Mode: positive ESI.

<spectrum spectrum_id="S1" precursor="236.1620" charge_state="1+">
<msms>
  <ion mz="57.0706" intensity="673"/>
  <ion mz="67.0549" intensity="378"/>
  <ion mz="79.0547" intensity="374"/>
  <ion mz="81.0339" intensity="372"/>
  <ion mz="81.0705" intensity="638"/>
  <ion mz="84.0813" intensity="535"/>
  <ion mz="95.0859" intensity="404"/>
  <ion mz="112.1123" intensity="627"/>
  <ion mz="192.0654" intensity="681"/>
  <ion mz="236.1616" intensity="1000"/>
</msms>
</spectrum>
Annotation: The ion is C12H23NNaO2+. Another ion of the same compound would help confirm this. Observed at 2.6 min.
Assigned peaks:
  57.0706 = C4H9+
  67.0549 = C5H7+
  79.0547 = C6H7+
  81.0339 = C5H5O+
  81.0705 = C6H9+
  84.0813 = C5H10N+
  95.0859 = C7H11+
  112.1123 = C7H14N+
  236.1616 = C12H23NNaO2+ precursor

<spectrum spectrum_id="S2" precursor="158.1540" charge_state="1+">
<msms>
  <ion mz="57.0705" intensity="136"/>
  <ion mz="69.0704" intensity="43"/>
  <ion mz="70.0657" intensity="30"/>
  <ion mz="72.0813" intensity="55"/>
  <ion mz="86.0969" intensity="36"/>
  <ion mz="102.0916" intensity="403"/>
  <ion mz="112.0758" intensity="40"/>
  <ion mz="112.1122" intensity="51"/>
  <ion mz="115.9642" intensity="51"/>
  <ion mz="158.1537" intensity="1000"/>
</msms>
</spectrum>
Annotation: C9H20NO+; most likely C9H19NO as [M+H]+. No structure assigned. Observed at 2.7 min.
Assigned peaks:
  57.0705 = C4H9+
  69.0704 = C5H9+
  70.0657 = C4H8N+
  72.0813 = C4H10N+
  86.0969 = C5H12N+
  102.0916 = C5H12NO+
  112.1122 = C7H14N+
  158.1537 = C9H20NO+ precursor

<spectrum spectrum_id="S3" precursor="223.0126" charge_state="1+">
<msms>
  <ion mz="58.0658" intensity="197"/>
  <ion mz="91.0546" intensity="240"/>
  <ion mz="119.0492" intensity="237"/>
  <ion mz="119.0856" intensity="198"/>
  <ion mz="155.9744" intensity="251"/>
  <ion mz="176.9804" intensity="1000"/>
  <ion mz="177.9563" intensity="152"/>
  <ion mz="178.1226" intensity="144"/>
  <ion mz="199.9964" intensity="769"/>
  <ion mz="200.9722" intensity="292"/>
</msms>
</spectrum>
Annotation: Mass differences fit C2H7N to 177.9563. Observed at 2.3 min.

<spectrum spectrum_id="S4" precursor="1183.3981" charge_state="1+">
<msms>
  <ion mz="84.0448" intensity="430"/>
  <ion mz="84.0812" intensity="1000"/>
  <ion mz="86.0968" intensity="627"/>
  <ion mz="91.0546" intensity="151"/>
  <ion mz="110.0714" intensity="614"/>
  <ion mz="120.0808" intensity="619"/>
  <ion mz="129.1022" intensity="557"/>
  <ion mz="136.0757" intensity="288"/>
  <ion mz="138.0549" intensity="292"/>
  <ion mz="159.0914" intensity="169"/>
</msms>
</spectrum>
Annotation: By mass alone: 138.0549 C7H8NO2+, 136.0757 C8H10NO+, 129.1022 C6H13N2O+, 120.0808 C8H10N+, 110.0714 C5H8N3+, 91.0546 C7H7+, 86.0968 C5H12N+, 84.0812 C5H10N+, 84.0448 C4H6NO+. Observed at 2.5 min.

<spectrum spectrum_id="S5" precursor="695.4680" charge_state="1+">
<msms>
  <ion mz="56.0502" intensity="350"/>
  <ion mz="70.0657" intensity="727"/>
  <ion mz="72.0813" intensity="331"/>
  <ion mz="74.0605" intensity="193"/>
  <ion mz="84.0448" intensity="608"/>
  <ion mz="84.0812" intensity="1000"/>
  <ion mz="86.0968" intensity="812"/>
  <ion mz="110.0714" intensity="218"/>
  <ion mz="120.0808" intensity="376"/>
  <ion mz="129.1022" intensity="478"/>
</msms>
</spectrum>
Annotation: By mass alone: 129.1022 C6H13N2O+, 120.0808 C8H10N+, 110.0714 C5H8N3+, 86.0968 C5H12N+, 84.0812 C5H10N+, 84.0448 C4H6NO+, 74.0605 C3H8NO+, 72.0813 C4H10N+, 70.0657 C4H8N+. Observed at 2.4 min.

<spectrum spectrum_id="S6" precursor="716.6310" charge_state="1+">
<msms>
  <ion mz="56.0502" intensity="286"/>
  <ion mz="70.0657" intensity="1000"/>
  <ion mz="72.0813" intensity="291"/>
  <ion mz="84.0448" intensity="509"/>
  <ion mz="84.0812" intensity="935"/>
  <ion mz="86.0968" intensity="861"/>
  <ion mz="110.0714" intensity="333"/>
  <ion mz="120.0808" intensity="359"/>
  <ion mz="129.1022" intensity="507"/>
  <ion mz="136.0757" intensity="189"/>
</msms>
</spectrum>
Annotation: By mass alone: 136.0757 C8H10NO+, 129.1022 C6H13N2O+, 120.0808 C8H10N+, 110.0714 C5H8N3+, 86.0968 C5H12N+, 84.0812 C5H10N+, 84.0448 C4H6NO+, 72.0813 C4H10N+, 70.0657 C4H8N+. Candidate ion formulas, none certain: C41H86N3O4S+ (95% of fragment height). Observed at 2.7 min.

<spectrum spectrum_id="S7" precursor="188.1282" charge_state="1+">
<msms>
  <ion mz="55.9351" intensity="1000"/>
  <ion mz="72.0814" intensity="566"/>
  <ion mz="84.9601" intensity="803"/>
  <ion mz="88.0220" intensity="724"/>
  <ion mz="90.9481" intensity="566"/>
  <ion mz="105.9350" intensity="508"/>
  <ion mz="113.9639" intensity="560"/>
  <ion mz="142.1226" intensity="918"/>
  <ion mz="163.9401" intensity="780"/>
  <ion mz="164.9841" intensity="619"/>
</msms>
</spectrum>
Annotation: C9H18NO3+; most likely C9H17NO3 as [M+H]+. No structure assigned. Much of the strong signal is not assigned to this ion. Observed at 2.1 min.

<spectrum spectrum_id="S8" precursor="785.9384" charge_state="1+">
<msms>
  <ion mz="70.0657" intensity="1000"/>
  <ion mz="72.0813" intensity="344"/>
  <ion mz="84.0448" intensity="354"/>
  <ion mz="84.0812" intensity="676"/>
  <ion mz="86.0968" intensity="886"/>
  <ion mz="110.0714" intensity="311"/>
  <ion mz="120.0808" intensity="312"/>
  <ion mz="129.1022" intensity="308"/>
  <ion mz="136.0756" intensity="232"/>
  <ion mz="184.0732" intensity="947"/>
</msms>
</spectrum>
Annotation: By mass alone: 136.0756 C8H10NO+, 129.1022 C6H13N2O+, 120.0808 C8H10N+, 110.0714 C5H8N3+, 86.0968 C5H12N+, 84.0812 C5H10N+, 84.0448 C4H6NO+, 72.0813 C4H10N+, 70.0657 C4H8N+. Observed at 2.7 min.

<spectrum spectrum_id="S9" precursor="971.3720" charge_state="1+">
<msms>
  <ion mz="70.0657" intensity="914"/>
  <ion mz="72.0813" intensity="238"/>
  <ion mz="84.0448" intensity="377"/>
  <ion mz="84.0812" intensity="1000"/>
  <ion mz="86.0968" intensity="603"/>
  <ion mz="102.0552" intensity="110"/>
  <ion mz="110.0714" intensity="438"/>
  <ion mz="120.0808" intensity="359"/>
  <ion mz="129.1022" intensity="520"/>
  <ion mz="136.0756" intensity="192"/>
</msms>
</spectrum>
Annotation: By mass alone: 136.0756 C8H10NO+, 129.1022 C6H13N2O+, 120.0808 C8H10N+, 110.0714 C5H8N3+, 102.0552 C4H8NO2+, 86.0968 C5H12N+, 84.0812 C5H10N+, 84.0448 C4H6NO+, 72.0813 C4H10N+, 70.0657 C4H8N+. Observed at 2.4 min.

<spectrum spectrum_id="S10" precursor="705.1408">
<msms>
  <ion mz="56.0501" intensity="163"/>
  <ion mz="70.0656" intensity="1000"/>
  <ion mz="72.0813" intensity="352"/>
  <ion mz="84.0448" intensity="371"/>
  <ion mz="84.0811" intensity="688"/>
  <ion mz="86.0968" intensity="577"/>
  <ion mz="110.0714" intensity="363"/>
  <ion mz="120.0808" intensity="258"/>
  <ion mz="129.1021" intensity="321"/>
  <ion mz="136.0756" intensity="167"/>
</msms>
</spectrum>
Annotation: By mass alone: 136.0756 C8H10NO+, 129.1021 C6H13N2O+, 120.0808 C8H10N+, 110.0714 C5H8N3+, 86.0968 C5H12N+, 84.0811 C5H10N+, 84.0448 C4H6NO+, 72.0813 C4H10N+, 70.0656 C4H8N+, 56.0501 C3H6N+. Observed at 2.5 min.

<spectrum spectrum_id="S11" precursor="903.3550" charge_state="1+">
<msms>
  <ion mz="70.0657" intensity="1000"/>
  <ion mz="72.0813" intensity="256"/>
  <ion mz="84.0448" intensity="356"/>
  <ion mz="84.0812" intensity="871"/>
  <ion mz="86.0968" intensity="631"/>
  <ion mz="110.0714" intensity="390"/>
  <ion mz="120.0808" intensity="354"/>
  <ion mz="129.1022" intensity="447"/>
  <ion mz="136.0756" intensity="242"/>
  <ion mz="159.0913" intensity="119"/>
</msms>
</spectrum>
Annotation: By mass alone: 136.0756 C8H10NO+, 129.1022 C6H13N2O+, 120.0808 C8H10N+, 110.0714 C5H8N3+, 86.0968 C5H12N+, 84.0812 C5H10N+, 84.0448 C4H6NO+, 72.0813 C4H10N+, 70.0657 C4H8N+. Observed at 2.5 min.

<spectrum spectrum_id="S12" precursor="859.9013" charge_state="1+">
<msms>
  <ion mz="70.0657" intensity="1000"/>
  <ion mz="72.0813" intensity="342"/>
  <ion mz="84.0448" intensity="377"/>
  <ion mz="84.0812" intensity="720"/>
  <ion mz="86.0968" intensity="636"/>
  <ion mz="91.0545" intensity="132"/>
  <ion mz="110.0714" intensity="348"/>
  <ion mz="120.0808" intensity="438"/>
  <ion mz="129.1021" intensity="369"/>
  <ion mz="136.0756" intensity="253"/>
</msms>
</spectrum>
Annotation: By mass alone: 136.0756 C8H10NO+, 129.1021 C6H13N2O+, 120.0808 C8H10N+, 110.0714 C5H8N3+, 91.0545 C7H7+, 86.0968 C5H12N+, 84.0812 C5H10N+, 84.0448 C4H6NO+, 72.0813 C4H10N+, 70.0657 C4H8N+. Observed at 2.6 min.

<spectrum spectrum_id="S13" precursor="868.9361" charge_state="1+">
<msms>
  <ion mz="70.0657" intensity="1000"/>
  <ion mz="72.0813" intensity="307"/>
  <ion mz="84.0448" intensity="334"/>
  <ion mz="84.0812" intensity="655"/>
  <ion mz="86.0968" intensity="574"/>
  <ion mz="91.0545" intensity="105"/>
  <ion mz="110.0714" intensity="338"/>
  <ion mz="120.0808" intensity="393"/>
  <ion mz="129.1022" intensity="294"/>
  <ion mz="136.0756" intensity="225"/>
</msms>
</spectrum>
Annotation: By mass alone: 136.0756 C8H10NO+, 129.1022 C6H13N2O+, 120.0808 C8H10N+, 110.0714 C5H8N3+, 91.0545 C7H7+, 86.0968 C5H12N+, 84.0812 C5H10N+, 84.0448 C4H6NO+, 72.0813 C4H10N+, 70.0657 C4H8N+. Observed at 2.6 min.

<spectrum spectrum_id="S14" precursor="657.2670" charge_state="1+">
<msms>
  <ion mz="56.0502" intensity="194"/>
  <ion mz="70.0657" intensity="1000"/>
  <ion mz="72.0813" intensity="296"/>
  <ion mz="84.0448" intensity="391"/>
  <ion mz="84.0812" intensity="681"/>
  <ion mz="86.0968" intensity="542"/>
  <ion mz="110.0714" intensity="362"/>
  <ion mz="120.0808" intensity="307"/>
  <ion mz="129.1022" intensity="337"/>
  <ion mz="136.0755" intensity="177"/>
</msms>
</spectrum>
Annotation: By mass alone: 136.0755 C8H10NO+, 129.1022 C6H13N2O+, 120.0808 C8H10N+, 110.0714 C5H8N3+, 86.0968 C5H12N+, 84.0812 C5H10N+, 84.0448 C4H6NO+, 72.0813 C4H10N+, 70.0657 C4H8N+. Observed at 2.5 min.

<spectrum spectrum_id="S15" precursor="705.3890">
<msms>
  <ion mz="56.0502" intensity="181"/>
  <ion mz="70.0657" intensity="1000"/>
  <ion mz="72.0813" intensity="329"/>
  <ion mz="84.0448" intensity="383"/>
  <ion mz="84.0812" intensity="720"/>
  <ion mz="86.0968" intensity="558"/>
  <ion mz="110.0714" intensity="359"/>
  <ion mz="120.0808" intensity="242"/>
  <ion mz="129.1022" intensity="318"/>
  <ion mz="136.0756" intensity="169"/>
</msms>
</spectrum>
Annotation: By mass alone: 136.0756 C8H10NO+, 129.1022 C6H13N2O+, 120.0808 C8H10N+, 110.0714 C5H8N3+, 86.0968 C5H12N+, 84.0812 C5H10N+, 84.0448 C4H6NO+, 72.0813 C4H10N+, 70.0657 C4H8N+. Candidate ion formulas, none certain: C44H53N2O6+ (80% of fragment height). Observed at 2.5 min.

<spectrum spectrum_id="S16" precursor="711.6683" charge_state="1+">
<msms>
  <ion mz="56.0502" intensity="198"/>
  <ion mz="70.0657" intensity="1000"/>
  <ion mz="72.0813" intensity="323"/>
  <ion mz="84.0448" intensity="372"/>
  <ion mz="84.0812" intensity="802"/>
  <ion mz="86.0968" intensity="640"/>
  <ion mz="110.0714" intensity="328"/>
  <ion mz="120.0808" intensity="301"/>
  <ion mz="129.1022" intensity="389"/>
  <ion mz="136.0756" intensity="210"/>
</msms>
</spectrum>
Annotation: By mass alone: 136.0756 C8H10NO+, 129.1022 C6H13N2O+, 120.0808 C8H10N+, 110.0714 C5H8N3+, 86.0968 C5H12N+, 84.0812 C5H10N+, 84.0448 C4H6NO+, 72.0813 C4H10N+, 70.0657 C4H8N+. Observed at 2.7 min.

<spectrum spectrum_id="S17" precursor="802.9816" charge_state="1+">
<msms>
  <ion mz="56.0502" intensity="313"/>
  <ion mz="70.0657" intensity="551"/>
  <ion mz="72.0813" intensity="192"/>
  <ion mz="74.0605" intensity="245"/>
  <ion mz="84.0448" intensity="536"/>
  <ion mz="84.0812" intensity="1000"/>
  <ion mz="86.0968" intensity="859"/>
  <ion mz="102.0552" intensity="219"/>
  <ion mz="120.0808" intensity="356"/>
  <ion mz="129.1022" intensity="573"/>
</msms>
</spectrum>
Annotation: By mass alone: 129.1022 C6H13N2O+, 120.0808 C8H10N+, 102.0552 C4H8NO2+, 86.0968 C5H12N+, 84.0812 C5H10N+, 84.0448 C4H6NO+, 74.0605 C3H8NO+, 72.0813 C4H10N+, 70.0657 C4H8N+. Observed at 2.4 min.

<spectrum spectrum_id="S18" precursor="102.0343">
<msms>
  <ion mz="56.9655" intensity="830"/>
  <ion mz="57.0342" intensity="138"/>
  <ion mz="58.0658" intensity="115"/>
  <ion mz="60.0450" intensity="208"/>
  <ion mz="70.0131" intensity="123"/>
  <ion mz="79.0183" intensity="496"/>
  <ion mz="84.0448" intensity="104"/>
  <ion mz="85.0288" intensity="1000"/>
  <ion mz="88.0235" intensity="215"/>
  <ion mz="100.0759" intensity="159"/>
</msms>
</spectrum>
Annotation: Unknown. Observed at 0.5 min.

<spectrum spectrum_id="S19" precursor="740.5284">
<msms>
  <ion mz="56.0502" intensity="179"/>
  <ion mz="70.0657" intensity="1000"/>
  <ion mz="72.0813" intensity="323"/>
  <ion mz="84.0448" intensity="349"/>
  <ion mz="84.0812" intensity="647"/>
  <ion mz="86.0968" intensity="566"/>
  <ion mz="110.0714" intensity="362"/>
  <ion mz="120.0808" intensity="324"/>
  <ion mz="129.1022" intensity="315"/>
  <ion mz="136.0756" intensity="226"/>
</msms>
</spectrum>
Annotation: By mass alone: 136.0756 C8H10NO+, 129.1022 C6H13N2O+, 120.0808 C8H10N+, 110.0714 C5H8N3+, 86.0968 C5H12N+, 84.0812 C5H10N+, 84.0448 C4H6NO+, 72.0813 C4H10N+, 70.0657 C4H8N+. Observed at 2.5 min.

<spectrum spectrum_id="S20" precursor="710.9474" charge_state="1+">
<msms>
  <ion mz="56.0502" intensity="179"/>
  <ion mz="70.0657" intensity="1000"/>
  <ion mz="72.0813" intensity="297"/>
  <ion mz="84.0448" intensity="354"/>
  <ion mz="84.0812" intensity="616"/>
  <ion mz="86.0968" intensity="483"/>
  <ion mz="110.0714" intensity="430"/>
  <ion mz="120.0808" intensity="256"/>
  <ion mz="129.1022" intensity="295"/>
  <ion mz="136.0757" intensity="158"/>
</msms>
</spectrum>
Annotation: By mass alone: 136.0757 C8H10NO+, 129.1022 C6H13N2O+, 120.0808 C8H10N+, 110.0714 C5H8N3+, 86.0968 C5H12N+, 84.0812 C5H10N+, 84.0448 C4H6NO+, 72.0813 C4H10N+, 70.0657 C4H8N+. Observed at 2.5 min.

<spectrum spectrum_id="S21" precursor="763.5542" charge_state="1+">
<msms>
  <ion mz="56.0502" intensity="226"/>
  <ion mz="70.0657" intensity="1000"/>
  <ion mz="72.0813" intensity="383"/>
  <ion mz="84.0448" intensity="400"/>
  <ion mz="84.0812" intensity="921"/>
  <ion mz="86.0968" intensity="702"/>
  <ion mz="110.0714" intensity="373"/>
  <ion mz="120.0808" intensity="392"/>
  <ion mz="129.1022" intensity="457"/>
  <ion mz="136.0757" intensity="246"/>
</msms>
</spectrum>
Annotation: By mass alone: 136.0757 C8H10NO+, 129.1022 C6H13N2O+, 120.0808 C8H10N+, 110.0714 C5H8N3+, 86.0968 C5H12N+, 84.0812 C5H10N+, 84.0448 C4H6NO+, 72.0813 C4H10N+, 70.0657 C4H8N+. Observed at 2.6 min.

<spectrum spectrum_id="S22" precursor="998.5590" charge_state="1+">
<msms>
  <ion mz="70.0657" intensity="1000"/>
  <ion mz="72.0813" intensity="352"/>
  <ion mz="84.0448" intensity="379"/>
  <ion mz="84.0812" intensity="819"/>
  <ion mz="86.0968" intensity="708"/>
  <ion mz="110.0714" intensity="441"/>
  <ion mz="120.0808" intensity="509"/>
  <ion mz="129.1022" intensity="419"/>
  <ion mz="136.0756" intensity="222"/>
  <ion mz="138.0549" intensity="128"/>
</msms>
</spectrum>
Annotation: By mass alone: 138.0549 C7H8NO2+, 136.0756 C8H10NO+, 129.1022 C6H13N2O+, 120.0808 C8H10N+, 110.0714 C5H8N3+, 86.0968 C5H12N+, 84.0812 C5H10N+, 84.0448 C4H6NO+, 72.0813 C4H10N+, 70.0657 C4H8N+. Observed at 2.6 min.

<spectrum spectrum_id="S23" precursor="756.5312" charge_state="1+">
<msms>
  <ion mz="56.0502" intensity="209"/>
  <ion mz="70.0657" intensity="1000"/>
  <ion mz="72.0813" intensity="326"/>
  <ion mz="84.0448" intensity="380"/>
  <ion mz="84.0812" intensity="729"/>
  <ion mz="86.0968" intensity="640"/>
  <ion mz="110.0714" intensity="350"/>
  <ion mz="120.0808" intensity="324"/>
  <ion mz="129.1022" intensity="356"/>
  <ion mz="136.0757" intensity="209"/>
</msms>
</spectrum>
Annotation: By mass alone: 136.0757 C8H10NO+, 129.1022 C6H13N2O+, 120.0808 C8H10N+, 110.0714 C5H8N3+, 86.0968 C5H12N+, 84.0812 C5H10N+, 84.0448 C4H6NO+, 72.0813 C4H10N+, 70.0657 C4H8N+. Observed at 2.6 min.

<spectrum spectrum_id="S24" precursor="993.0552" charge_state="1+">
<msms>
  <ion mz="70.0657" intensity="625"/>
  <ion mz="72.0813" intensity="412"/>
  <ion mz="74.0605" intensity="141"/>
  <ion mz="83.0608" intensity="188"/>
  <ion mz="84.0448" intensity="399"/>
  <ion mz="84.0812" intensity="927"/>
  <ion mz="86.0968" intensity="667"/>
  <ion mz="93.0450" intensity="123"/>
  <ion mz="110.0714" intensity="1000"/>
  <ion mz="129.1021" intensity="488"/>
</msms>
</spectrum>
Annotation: By mass alone: 129.1021 C6H13N2O+, 110.0714 C5H8N3+, 93.0450 C5H5N2+, 86.0968 C5H12N+, 84.0812 C5H10N+, 84.0448 C4H6NO+, 83.0608 C4H7N2+, 74.0605 C3H8NO+, 72.0813 C4H10N+, 70.0657 C4H8N+. Observed at 2.3 min.

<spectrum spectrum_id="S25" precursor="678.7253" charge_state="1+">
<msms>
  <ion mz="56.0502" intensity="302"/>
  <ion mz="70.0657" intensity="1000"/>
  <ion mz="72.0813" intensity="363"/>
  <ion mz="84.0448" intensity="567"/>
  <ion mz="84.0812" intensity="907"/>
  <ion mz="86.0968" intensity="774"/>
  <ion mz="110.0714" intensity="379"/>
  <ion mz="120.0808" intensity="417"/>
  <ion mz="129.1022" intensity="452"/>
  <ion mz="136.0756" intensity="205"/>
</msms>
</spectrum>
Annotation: By mass alone: 136.0756 C8H10NO+, 129.1022 C6H13N2O+, 120.0808 C8H10N+, 110.0714 C5H8N3+, 86.0968 C5H12N+, 84.0812 C5H10N+, 84.0448 C4H6NO+, 72.0813 C4H10N+, 70.0657 C4H8N+. Observed at 2.5 min.

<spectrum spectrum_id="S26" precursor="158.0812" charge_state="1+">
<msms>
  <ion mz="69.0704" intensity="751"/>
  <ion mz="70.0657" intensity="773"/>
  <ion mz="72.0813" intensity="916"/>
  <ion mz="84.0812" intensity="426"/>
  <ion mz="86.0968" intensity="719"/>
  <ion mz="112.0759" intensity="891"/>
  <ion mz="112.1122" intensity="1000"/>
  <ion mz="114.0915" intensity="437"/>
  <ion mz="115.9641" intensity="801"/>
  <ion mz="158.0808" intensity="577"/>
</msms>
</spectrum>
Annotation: C7H12NO3+; most likely C7H11NO3 as [M+H]+. No structure assigned. Observed at 2.6 min.
Assigned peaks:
  69.0704 = C5H9+
  70.0657 = C4H8N+
  72.0813 = C4H10N+
  84.0812 = C5H10N+
  86.0968 = C5H12N+
  112.0759 = C6H10NO+
  114.0915 = C6H12NO+
  158.0808 = C7H12NO3+ precursor

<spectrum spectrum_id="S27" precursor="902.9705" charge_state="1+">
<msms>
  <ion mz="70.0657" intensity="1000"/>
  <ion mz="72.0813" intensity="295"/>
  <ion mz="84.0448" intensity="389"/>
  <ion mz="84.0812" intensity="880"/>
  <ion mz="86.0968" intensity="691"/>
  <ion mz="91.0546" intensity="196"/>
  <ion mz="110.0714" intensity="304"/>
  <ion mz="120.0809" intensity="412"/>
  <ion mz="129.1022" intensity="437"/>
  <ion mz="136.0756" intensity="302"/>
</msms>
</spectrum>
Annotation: By mass alone: 136.0756 C8H10NO+, 129.1022 C6H13N2O+, 120.0809 C8H10N+, 110.0714 C5H8N3+, 91.0546 C7H7+, 86.0968 C5H12N+, 84.0812 C5H10N+, 84.0448 C4H6NO+, 72.0813 C4H10N+, 70.0657 C4H8N+. Observed at 2.8 min.

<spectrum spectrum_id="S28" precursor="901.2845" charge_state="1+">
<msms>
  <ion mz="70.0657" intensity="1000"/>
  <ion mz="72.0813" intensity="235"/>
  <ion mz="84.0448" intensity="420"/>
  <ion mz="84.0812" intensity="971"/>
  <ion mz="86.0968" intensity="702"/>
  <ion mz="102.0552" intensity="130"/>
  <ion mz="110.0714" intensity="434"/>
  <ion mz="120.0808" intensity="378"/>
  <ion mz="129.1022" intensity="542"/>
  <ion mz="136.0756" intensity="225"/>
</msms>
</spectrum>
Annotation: By mass alone: 136.0756 C8H10NO+, 129.1022 C6H13N2O+, 120.0808 C8H10N+, 110.0714 C5H8N3+, 102.0552 C4H8NO2+, 86.0968 C5H12N+, 84.0812 C5H10N+, 84.0448 C4H6NO+, 72.0813 C4H10N+, 70.0657 C4H8N+. Observed at 2.4 min.

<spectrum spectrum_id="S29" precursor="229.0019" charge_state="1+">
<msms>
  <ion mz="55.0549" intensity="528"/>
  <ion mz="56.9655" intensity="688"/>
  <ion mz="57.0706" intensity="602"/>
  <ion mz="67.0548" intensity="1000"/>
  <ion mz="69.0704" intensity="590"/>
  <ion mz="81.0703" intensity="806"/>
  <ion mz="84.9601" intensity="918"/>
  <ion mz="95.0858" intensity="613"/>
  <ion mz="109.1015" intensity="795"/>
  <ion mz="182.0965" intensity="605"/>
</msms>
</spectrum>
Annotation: Not annotated. Observed at 1.5 min.

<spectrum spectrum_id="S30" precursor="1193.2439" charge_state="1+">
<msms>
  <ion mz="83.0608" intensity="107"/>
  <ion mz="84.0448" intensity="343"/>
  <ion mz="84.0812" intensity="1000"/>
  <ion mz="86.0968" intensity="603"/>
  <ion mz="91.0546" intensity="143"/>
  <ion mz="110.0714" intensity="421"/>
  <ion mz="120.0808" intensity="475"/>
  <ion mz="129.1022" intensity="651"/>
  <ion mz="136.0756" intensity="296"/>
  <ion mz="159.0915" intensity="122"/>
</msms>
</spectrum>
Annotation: By mass alone: 159.0915 C10H11N2+, 136.0756 C8H10NO+, 129.1022 C6H13N2O+, 120.0808 C8H10N+, 110.0714 C5H8N3+, 91.0546 C7H7+, 86.0968 C5H12N+, 84.0812 C5H10N+, 84.0448 C4H6NO+, 83.0608 C4H7N2+. Observed at 2.5 min.

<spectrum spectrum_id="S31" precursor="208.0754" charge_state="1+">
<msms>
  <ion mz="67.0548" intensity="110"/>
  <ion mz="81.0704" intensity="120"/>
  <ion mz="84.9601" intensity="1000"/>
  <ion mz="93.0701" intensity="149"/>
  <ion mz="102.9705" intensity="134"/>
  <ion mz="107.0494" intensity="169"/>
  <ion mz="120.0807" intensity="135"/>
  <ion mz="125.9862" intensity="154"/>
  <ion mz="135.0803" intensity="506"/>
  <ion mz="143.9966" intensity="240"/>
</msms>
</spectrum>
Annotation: By mass alone: 107.0494 C7H7O+, 93.0701 C7H9+, 81.0704 C6H9+, 67.0548 C5H7+. Observed at 2.5 min.

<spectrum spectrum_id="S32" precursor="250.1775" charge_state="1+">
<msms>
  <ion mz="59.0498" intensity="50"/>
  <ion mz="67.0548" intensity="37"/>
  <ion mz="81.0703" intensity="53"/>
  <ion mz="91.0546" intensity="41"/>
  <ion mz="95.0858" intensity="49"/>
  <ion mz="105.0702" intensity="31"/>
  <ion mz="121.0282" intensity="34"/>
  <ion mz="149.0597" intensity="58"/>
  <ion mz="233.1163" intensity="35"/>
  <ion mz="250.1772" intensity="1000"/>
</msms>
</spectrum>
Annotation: The ion is C13H25NNaO2+. Another ion of the same compound would help confirm this. Observed at 2.7 min.
Assigned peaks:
  59.0498 = C3H7O+
  67.0548 = C5H7+
  81.0703 = C6H9+
  91.0546 = C7H7+
  95.0858 = C7H11+
  105.0702 = C8H9+
  250.1772 = C13H25NNaO2+ precursor

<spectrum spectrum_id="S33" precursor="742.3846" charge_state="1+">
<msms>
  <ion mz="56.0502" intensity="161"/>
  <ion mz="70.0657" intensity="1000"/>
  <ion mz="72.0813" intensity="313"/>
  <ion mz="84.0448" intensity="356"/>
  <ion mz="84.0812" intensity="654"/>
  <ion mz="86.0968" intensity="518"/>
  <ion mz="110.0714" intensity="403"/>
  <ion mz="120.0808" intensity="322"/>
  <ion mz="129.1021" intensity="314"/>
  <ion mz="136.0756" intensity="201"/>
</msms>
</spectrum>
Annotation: By mass alone: 136.0756 C8H10NO+, 129.1021 C6H13N2O+, 120.0808 C8H10N+, 110.0714 C5H8N3+, 86.0968 C5H12N+, 84.0812 C5H10N+, 84.0448 C4H6NO+, 72.0813 C4H10N+, 70.0657 C4H8N+. Candidate ion formulas, none certain: C46H52N3O6+ (89% of fragment height). Observed at 2.6 min.

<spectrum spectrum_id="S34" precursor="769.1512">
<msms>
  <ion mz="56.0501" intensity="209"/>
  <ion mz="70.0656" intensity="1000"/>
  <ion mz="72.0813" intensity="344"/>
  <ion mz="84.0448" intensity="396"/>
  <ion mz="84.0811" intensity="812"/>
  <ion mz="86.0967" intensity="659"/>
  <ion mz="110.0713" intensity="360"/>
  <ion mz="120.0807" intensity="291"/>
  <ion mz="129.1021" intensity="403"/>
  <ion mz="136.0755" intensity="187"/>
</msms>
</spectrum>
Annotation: By mass alone: 136.0755 C8H10NO+, 129.1021 C6H13N2O+, 120.0807 C8H10N+, 110.0713 C5H8N3+, 86.0967 C5H12N+, 84.0811 C5H10N+, 84.0448 C4H6NO+, 72.0813 C4H10N+, 70.0656 C4H8N+, 56.0501 C3H6N+. Observed at 2.5 min.

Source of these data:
Instrument: Q Exactive Plus
Run type: pooled QC
Method: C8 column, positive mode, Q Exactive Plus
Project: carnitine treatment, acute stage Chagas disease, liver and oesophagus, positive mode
